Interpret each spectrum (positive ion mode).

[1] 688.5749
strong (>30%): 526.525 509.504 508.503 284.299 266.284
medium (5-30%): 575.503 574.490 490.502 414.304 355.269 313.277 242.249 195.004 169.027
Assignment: Peaks explained: 575.503 C37H67O4+, 266.284 C18H36N+. Likely formula C39H77NO8 ([M+H]+, ion C39H78NO8+). Observed at 883 s.

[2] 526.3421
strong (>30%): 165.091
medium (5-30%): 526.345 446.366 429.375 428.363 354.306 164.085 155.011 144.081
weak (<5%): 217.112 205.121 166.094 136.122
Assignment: Neutral losses: H3PO4 to 428.363. Small ions: 144.081 C10H10N+. Observed at 575 s.

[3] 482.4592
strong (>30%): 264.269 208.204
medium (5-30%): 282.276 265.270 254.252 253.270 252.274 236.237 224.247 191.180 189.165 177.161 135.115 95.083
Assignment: A weak lead: Cer 30:1;O2, C30H59NO3, [M+H]+. This scan alone may not settle the call. Estimated probability 0.64. Observed at 887 s.

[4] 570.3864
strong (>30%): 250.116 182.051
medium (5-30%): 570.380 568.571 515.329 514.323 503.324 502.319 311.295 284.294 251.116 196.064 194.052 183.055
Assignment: Neutral losses: C4H8 to 514.323, C5H8 to 502.319. Observed at 805 s.

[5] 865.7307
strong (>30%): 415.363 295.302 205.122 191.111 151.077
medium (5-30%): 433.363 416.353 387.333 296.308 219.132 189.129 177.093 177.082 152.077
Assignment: No annotation. Observed at 834 s.

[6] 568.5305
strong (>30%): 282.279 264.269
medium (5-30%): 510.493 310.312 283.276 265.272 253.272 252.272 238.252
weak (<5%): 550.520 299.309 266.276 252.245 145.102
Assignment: Likely formula C35H69NO4 ([M+H]+, ion C35H70NO4+). This scan alone may not settle the call. Estimated probability 0.72. Observed at 968 s.
Possible structures for C35H69NO4 [M+H]+ (probability): CCCCCCCCCCCCCC=CC(O)C(CO)NC(=O)CCCCCCCCCCCCCCCOC (29%) | something else (71%)

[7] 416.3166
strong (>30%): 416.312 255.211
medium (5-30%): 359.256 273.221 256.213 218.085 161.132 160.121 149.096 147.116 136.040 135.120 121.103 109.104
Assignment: The ion is C24H43NNaO3+. Another ion of the same compound would help confirm this. Observed at 649 s.

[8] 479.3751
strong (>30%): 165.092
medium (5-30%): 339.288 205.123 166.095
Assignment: Fragment formulas: 339.288 C21H39O3+, 205.123 C13H17O2+, 165.092 C10H13O2+. Likely formula C29H50O5 ([M+H]+, ion C29H51O5+). Likely class: Prenol lipids. Estimated probability 0.77. Observed at 423 s.
Possible structures for C29H50O5 [M+H]+ (probability): Cc1c(C)c2c(c(C)c1O)CCC(C)(CCCC(C)CCCC(C)(O)CCC(O)C(C)(C)O)O2 (30%) | CCC(O)C(O)CCC(C)(O)CCCC(C)CCCC1(C)CCc2c(C)c(O)c(C)c(C)c2O1 (7%) | Cc1c(C)c2c(c(C)c1O)CCC(C)(CCCC(CO)CCCC(CO)CCCC(C)CO)O2 (6%) | Cc1c(C)c(O)c(CCC(C)(O)CCCC(C)CCCC(C)CCCC(C)C(=O)O)c(C)c1O (in silico) (3%) | something else (54%)

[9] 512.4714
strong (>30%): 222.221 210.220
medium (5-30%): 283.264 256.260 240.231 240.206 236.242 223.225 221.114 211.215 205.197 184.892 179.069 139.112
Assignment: Fragment formulas: 283.264 C18H35O2+, 222.221 C15H28N+. Tentative composition C31H62NO4+. Estimated probability 0.84. Observed at 879 s.

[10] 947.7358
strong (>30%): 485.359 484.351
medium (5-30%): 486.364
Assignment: Tentative composition C58H100NaO8+. Another ion of the same compound would help confirm this. Estimated probability 0.78. Observed at 603 s.

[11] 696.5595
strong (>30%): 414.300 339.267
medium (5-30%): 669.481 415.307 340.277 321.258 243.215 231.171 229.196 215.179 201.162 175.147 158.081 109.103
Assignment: Fragments: 414.300 C26H40NO3+, 339.267 C24H35O+. Tentative composition C44H74NO5+. Estimated probability 0.81. Observed at 959 s.

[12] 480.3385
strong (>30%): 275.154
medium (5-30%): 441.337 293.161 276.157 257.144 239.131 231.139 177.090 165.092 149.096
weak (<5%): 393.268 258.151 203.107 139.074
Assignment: Small ions: 165.092 C10H13O2+, 149.096 C10H13O+. Observed at 483 s.

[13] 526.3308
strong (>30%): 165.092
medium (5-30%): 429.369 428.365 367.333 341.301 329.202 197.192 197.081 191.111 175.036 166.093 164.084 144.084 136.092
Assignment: Small ions: 165.092 C10H13O2+. Observed at 577 s.

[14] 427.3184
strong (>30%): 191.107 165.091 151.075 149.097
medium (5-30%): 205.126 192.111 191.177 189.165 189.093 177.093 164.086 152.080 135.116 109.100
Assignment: Small ions: 149.097 C10H13O+, 109.100 C8H13+. Observed at 702 s.

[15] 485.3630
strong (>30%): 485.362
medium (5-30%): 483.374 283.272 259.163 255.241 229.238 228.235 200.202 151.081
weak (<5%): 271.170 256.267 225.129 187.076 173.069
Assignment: Tentative composition C31H49O4+. This scan alone may not settle the call. Observed at 847 s.

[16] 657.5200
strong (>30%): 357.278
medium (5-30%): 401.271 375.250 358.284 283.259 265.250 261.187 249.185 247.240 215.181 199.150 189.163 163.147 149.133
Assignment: Small ions: 163.147 C12H19+, 149.133 C11H17+. Observed at 882 s.

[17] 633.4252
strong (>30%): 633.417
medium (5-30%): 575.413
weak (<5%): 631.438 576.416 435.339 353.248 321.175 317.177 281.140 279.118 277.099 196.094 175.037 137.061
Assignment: Small ions: 137.061 C8H9O2+. Observed at 586 s.

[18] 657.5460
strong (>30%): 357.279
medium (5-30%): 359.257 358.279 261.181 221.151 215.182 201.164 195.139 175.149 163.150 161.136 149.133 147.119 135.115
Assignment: The ion is C42H73O5+. This scan alone may not settle the call. Estimated probability 0.90. Observed at 908 s.
Possible structures for C42H72O5 [M+H]+ (probability): CCCCCCCCC=CCCCCCCCC(=O)OC1CCC2(C)C(CCC3C2CC(O)C2(C)C(C(C)CCC(=O)O)CCC32)C1 (16%) | CCCCCCCCC=CCCCCCCCC(=O)OC1CCC2(C)C(C1)CC(O)C1C2CCC2(C)C(C(C)CCC(=O)O)CCC12 (in silico) (9%) | CCCCCCCCC=CCCCCCCCC(=O)OC1CC2CC(O)CCC2(C)C2CCC3(C)C(C(C)CCC(=O)O)CCC3C12 (5%) | something else (70%)

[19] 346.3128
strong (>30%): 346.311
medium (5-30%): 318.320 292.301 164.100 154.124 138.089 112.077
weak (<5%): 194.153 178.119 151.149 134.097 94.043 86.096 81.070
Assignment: Tentative composition C23H40NO+. This scan alone may not settle the call. Observed at 778 s.

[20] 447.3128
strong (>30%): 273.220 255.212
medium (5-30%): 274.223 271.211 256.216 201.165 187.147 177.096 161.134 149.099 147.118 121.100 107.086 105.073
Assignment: Fragment formulas: 273.220 C19H29O+, 201.165 C15H21+, 107.086 C8H11+. The ion is C27H43O5+. Observed at 472 s.

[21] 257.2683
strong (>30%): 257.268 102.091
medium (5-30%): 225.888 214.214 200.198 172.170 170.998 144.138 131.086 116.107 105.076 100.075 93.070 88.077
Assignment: Unassigned. Observed at 608 s.

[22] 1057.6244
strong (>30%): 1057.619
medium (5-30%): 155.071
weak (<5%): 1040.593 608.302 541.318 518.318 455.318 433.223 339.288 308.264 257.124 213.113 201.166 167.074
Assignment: Neutral losses: NH3 to 1040.593. Small ions: 155.071 C8H11O3+. Observed at 409 s.

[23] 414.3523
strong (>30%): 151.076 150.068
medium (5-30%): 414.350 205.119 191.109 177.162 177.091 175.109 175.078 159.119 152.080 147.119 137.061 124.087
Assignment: Small ions: 124.087 C6H10N3+. Observed at 918 s.

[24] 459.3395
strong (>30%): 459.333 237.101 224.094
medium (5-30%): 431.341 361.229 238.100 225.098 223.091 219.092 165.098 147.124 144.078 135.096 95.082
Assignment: Small ions: 147.124 C5H15N4O+. Observed at 769 s.

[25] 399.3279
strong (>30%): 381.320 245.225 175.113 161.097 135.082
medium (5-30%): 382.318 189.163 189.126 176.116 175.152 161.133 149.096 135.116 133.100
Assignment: Main product ions: 245.225 C18H29+, 175.113 C12H15O+, 161.097 C11H13O+, 133.100 C10H13+. Tentative composition C27H43O2+. Observed at 609 s.

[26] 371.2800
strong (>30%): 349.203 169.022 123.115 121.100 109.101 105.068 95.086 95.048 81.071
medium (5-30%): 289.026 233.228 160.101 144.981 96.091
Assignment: Tentative composition C21H39O5+. This scan alone may not settle the call. Observed at 607 s.

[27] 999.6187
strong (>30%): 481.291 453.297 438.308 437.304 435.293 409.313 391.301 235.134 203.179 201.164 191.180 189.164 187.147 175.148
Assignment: Unassigned. Observed at 408 s.

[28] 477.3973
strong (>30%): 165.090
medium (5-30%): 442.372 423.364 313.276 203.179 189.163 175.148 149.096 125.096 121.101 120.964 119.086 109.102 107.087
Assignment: Neutral losses: 3 H2O to 423.364. Peaks explained: 423.364 C30H47O+, 313.276 C19H37O3+, 165.090 C10H13O2+, 125.096 C8H13O+. Tentative composition C30H53O4+. Estimated probability 0.84. Observed at 405 s.
Possible structures for C30H52O4 [M+H]+ (probability): Protopanaxatriol, CC(C)=CCCC(C)(O)C1CCC2(C)C1C(O)CC1C3(C)CCC(O)C(C)(C)C3C(O)CC12C (23%) | C=C(C)C(O)CCC(C)(O)C1CCC2(C)C1C(O)CC1C3(C)CCC(O)C(C)(C)C3CCC12C (7%) | something else (70%)

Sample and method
Source: Homo sapiens and Solanum lycopersicum mixture
Acquired on: maXis
Preparation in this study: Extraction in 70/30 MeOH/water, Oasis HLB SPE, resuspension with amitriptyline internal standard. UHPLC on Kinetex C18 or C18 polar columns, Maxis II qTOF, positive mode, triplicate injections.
Run details: material: mixture of human serum (NIST SRM 1950), human fecal extracts and tomato seedling extract; extract: 70/30 methanol/water, SPE Oasis HLB; serum percent: 0
Study: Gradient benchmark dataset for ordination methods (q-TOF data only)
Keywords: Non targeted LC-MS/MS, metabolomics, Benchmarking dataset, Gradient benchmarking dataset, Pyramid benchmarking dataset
